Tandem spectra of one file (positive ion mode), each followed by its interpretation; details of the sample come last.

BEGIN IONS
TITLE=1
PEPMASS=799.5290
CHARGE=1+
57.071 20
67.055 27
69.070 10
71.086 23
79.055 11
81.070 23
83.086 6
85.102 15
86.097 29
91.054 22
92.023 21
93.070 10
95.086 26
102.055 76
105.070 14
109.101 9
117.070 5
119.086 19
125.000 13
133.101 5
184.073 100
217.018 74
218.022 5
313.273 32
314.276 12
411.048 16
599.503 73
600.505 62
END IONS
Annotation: By mass alone: 119.086 C9H11+, 117.070 C9H9+, 109.101 C8H13+, 105.070 C8H9+, 102.055 C4H8NO2+, 95.086 C7H11+, 93.070 C7H9+, 91.054 C7H7+, 86.097 C5H12N+, 85.102 C6H13+, 83.086 C6H11+, 81.070 C6H9+, 79.055 C6H7+, 71.086 C5H11+, 69.070 C5H9+, 67.055 C5H7+. Formula: undetermined. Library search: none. Retention time: 722 s.

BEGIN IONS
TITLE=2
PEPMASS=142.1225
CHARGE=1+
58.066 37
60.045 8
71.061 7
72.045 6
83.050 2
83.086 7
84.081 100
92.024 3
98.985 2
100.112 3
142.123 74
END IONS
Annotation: Likely formula C8H15NO ([M+H]+, ion C8H16NO+). Estimated probability 0.72. Retention time: 723 s.
Peak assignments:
- 58.066 = C3H8N+
- 60.045 = C2H6NO+
- 72.045 = C3H6NO+
- 83.086 = C6H11+
- 84.081 = C5H10N+
- 142.123 = precursor

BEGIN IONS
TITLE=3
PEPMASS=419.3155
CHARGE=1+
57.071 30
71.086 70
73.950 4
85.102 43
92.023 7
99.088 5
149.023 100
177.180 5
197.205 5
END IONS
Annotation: Likely formula C26H42O4 ([M+H]+, ion C26H43O4+). Class: Benzene and substituted derivatives. Estimated probability 0.98. Retention time: 733 s.
Ranked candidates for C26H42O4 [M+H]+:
- Diisononyl phthalate, CC(C)CCCCCCOC(=O)c1ccccc1C(=O)OCCCCCCC(C)C (0.30)
- Bis(3,5,5-trimethylhexyl) phthalate, CC(CCOC(=O)c1ccccc1C(=O)OCCC(C)CC(C)(C)C)CC(C)(C)C (0.05)
- bis(2,4-dimethylheptyl) benzene-1,2-dicarboxylate, CCCC(C)CC(C)COC(=O)c1ccccc1C(=O)OCC(C)CC(C)CCC (0.03)
- none of these (0.62)
Peak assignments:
- 57.071 = C4H9+
- 71.086 = C5H11+
- 85.102 = C6H13+
- 149.023 = C8H5O3+

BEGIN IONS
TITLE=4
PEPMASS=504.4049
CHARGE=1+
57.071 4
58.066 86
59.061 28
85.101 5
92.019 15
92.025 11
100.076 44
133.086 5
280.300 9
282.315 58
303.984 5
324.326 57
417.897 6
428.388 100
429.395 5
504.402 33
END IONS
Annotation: By mass alone: 133.086 C6H13O3+, 100.076 C5H10NO+, 92.025 C4H2N3+. Formula: undetermined. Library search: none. Retention time: 746 s.

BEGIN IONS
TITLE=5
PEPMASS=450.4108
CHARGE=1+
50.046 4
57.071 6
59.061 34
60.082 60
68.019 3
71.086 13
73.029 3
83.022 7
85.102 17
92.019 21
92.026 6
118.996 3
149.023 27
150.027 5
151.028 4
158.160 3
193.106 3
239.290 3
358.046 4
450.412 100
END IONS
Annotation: By mass alone: 85.102 C6H13+, 71.086 C5H11+. Formula: undetermined. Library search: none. Retention time: 765 s.

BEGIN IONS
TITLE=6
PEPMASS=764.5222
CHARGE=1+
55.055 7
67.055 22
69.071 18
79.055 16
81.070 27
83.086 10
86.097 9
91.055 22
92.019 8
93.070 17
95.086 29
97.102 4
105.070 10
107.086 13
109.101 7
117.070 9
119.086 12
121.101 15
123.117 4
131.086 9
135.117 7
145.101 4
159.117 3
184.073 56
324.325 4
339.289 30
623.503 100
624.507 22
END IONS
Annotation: Composition C43H75NO8P+; not identified further. Class: Glycerophospholipids. Estimated probability 1.00. Retention time: 770 s.
Peak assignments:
- 55.055 = C4H7+
- 67.055 = C5H7+
- 69.071 = C5H9+
- 79.055 = C6H7+
- 81.070 = C6H9+
- 83.086 = C6H11+
- 86.097 = C5H12N+
- 91.055 = C7H7+
- 93.070 = C7H9+
- 95.086 = C7H11+
- 97.102 = C7H13+
- 105.070 = C8H9+
- 107.086 = C8H11+
- 109.101 = C8H13+
- 117.070 = C9H9+
- 119.086 = C9H11+
- 121.101 = C9H13+
- 131.086 = C10H11+
- 135.117 = C10H15+
- 145.101 = C11H13+
- 184.073 = C5H15NO4P+

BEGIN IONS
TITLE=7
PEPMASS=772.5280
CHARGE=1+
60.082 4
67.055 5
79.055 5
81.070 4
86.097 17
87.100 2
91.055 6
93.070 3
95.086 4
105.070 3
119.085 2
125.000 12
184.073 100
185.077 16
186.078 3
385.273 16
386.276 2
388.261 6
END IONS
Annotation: By mass alone: 91.055 C7H7+, 86.097 C5H12N+. Formula: undetermined. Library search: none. Retention time: 782 s.

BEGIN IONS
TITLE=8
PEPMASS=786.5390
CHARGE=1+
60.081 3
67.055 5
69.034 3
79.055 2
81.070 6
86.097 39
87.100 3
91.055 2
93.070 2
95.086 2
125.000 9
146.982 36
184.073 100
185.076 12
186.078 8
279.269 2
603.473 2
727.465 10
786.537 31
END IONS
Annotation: Tentative composition C44H78NNaO7P+. A better scan would help confirm this. Estimated probability 0.70. Retention time: 786 s.
Peak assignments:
- 67.055 = C5H7+
- 81.070 = C6H9+
- 86.097 = C5H12N+
- 146.982 = C2H5NaO4P+
- 786.537 = precursor

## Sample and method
Species: Homo sapiens
Instrument: Q-Exactive MS
Study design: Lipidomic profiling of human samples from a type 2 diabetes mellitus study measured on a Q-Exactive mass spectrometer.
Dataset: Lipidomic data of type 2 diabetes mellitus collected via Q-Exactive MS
